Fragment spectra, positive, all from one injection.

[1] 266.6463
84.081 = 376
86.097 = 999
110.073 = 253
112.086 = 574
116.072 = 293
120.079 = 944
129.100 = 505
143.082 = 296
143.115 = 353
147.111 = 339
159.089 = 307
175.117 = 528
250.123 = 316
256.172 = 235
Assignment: No formula scored well. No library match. RT = 1.9 min

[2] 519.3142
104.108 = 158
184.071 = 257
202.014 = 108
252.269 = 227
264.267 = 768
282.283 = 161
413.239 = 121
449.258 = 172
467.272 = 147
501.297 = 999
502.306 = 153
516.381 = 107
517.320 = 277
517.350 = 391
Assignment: Small ions: 104.108 C5H14NO+. Often a marker: 104.108 (choline); isomers are possible. No formula scored well. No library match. RT = 6.8 min

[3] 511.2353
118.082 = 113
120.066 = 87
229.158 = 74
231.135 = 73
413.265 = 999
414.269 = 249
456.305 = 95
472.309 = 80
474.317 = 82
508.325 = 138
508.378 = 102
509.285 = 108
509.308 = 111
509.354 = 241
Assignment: C24H40NaO8S+; most likely C24H40O8S as [M+Na]+. No structure assigned. This scan alone may not settle the call. (p = 0.73). RT = 5.0 min.
Assigned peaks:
  m/z 413.265 C24H38NaO4+

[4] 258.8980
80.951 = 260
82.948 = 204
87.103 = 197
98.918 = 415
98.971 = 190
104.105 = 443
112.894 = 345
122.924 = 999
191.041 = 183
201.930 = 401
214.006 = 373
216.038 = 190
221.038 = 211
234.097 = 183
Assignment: No formula scored well. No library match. RT = 0.3 min

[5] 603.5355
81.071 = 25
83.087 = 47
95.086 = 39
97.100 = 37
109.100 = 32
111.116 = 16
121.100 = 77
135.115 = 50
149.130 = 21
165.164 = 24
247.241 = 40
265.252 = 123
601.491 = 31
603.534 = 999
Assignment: Ion formula probably C39H71O4+. (p = 0.58). RT = 9.7 min.
Assigned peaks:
  m/z 603.534 C39H71O4+ (precursor)
  m/z 265.252 C18H33O+
  m/z 247.241 C18H31+
  m/z 165.164 C12H21+
  m/z 135.115 C10H15+
  m/z 121.100 C9H13+
  m/z 111.116 C8H15+
  m/z 109.100 C8H13+
  m/z 97.100 C7H13+
  m/z 95.086 C7H11+
  m/z 83.087 C6H11+

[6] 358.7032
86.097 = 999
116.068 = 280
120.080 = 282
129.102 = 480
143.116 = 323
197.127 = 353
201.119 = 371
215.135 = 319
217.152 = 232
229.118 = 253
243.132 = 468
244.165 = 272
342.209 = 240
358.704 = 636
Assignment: Small ions: 86.097 C5H12N+. Often a marker: 86.097 (leucine or isoleucine immonium); isomers are possible. No formula scored well. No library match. RT = 2.3 min

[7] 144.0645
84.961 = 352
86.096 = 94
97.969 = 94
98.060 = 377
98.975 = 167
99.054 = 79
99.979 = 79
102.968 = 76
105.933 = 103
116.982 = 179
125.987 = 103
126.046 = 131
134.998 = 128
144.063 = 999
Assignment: Ion formula probably C6H10NO3+. RT = 0.9 min

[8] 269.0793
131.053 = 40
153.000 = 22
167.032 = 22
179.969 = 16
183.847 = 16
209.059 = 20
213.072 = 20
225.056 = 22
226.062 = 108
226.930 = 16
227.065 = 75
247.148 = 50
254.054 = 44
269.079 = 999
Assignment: Ion formula C16H13O4+; adduct and structure open. RT = 7.0 min

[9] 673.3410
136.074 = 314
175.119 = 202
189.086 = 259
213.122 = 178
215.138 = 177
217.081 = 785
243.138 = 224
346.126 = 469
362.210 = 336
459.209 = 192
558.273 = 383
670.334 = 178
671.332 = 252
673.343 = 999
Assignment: No formula scored well. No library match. RT = 2.6 min

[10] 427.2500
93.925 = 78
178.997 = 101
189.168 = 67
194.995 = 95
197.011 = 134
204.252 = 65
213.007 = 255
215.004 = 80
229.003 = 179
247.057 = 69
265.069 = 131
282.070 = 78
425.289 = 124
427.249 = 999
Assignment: No formula scored well. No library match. RT = 11.6 min

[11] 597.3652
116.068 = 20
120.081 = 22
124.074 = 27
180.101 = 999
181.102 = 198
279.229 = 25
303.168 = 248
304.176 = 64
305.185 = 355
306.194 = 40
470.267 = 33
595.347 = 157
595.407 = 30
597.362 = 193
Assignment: Tentatively Stercobilinogen, CCC1C(=O)NC(Cc2[nH]c(Cc3[nH]c(CC4NC(=O)C(C)C4CC)c(C)c3CCC(=O)O)c(CCC(=O)O)c2C)C1C (C33H48N4O6, [M+H]+). Class: Tetrapyrroles and derivatives. (p = 0.54). RT = 6.0 min.
Assigned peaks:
  m/z 597.362 C33H49N4O6+ (precursor)
  m/z 306.194 C20H24N3+
  m/z 305.185 C17H25N2O3+
  m/z 180.101 C10H14NO2+
Possible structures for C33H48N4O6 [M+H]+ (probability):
  Stercobilinogen, CCC1C(=O)NC(Cc2[nH]c(Cc3[nH]c(CC4NC(=O)C(C)C4CC)c(C)c3CCC(=O)O)c(CCC(=O)O)c2C)C1C 54%
  none of these 46%

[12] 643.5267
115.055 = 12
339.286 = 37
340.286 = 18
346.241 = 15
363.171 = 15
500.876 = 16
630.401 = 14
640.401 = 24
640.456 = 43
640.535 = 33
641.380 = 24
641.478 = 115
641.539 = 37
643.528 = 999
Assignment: Ion formula probably C41H71O5+. RT = 10.3 min

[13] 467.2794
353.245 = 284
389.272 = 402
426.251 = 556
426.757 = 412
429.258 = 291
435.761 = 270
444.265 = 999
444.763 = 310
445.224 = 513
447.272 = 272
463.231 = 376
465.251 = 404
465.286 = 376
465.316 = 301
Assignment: Losses from the precursor: HF to 447.272. No formula scored well. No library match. RT = 5.6 min

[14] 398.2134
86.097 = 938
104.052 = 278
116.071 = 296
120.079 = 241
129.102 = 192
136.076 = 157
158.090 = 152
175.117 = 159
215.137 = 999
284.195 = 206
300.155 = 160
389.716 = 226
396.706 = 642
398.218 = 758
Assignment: Small ions: 116.071 C5H10NO2+, 86.097 C5H12N+. Often a marker: 86.097 (leucine or isoleucine immonium); isomers are possible. No formula scored well. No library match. RT = 2.6 min

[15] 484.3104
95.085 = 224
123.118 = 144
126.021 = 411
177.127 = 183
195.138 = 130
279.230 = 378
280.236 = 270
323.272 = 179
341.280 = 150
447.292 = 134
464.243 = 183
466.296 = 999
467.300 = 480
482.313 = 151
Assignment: [M+H]+ of C26H45NO5S; probably Taurolithocholic acid, CC(CCC(=O)NCCS(=O)(=O)O)C1CCC2C3CCC4CC(O)CCC4(C)C3CCC12C or a near isomer. Class: Steroids and steroid derivatives. (p = 0.89). RT = 6.2 min.
Assigned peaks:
  m/z 466.296 C26H44NO4S+
  m/z 341.280 C24H37O+
  m/z 323.272 C24H35+
  m/z 279.230 C18H31O2+
  m/z 195.138 C12H19O2+
  m/z 177.127 C12H17O+
  m/z 126.021 C2H8NO3S+
  m/z 95.085 C7H11+
Possible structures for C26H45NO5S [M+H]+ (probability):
  Taurolithocholic acid, CC(CCC(=O)NCCS(=O)(=O)O)C1CCC2C3CCC4CC(O)CCC4(C)C3CCC12C 26%
  CC(CCC(=O)NCCS(=O)(=O)O)C1CCC2C3C(O)CC4CCCCC4(C)C3CCC12C 3%
  CCOS(=O)(=O)NC(=O)CCC(C)C1CCC2C3CCC4CC(O)CCC4(C)C3CCC12C 3%
  CC(CCC(=O)NCCS(=O)(=O)O)C1CCC2C3CCC4CC(O)CCC4(C)C3CC(C)C12 3%
  none of these 65%

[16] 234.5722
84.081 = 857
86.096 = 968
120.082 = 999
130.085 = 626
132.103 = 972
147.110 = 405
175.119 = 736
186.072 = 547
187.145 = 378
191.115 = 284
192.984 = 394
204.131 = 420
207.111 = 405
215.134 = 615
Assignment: No formula scored well. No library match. RT = 1.6 min

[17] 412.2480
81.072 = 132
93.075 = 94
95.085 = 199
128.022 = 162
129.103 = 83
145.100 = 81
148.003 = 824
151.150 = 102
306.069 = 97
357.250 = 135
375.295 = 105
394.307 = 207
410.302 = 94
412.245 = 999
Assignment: Ion formula C20H39NNaO4S+; adduct and structure open. Another ion of the same compound would help confirm this. RT = 8.3 min

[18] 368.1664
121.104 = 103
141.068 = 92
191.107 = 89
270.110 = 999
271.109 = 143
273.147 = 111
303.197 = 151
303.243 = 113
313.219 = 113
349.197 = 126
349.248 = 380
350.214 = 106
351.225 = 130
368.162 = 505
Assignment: Ion formula probably C19H24N2NaO4+. What was isolated is the M+1 isotope of that ion. (p = 0.51). RT = 3.9 min

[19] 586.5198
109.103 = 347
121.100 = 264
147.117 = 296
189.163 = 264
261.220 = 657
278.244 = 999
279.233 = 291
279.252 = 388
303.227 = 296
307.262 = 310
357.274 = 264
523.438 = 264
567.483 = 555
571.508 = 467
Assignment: Ion formula probably C38H68NO3+. This scan alone may not settle the call. (p = 0.72). RT = 13.3 min.
Assigned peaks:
  m/z 357.274 C24H37O2+
  m/z 307.262 C20H35O2+
  m/z 279.233 C18H31O2+
  m/z 278.244 C18H32NO+
  m/z 261.220 C18H29O+
  m/z 189.163 C14H21+
  m/z 147.117 C11H15+
  m/z 121.100 C9H13+

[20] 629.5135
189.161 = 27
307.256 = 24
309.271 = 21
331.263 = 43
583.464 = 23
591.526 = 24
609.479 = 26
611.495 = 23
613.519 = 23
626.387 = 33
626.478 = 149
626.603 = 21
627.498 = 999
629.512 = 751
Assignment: Ion formula probably C38H70NaO5+. Another ion of the same compound would help confirm this. RT = 13.1 min

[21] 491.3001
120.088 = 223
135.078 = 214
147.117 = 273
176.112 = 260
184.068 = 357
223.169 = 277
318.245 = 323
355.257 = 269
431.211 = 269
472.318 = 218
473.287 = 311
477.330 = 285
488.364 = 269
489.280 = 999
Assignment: Losses from the precursor: H2O to 473.287. Small ions: 147.117 C11H15+. No formula scored well. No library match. RT = 6.5 min

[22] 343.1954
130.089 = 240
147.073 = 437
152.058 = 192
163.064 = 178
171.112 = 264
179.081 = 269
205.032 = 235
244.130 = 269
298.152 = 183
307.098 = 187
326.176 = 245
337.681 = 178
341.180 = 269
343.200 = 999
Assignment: Ion formula probably C15H27N4O5+. This scan alone may not settle the call. RT = 0.9 min

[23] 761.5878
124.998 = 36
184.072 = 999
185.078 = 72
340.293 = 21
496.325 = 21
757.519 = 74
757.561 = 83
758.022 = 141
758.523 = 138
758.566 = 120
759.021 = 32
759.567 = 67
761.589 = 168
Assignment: A weak lead: PC 34:1, C42H82NO8P, [M+H]+. What was isolated is the M+1 isotope of that ion. (p = 0.58). RT = 11.8 min

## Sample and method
Sample origin: Mus musculus
Instrument: maXis
Preparation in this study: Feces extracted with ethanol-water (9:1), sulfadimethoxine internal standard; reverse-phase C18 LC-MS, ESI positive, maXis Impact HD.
Sample metadata: genotype: wild type; extract: ethanol-water (9:1); treatment: high-fat diet; method: reverse phase C18, ESI positive, maXis Impact HD; time: 11 months; health: NASH, obesity, HCC; antibiotics: none; material: feces; strain: C57Bl/6
Data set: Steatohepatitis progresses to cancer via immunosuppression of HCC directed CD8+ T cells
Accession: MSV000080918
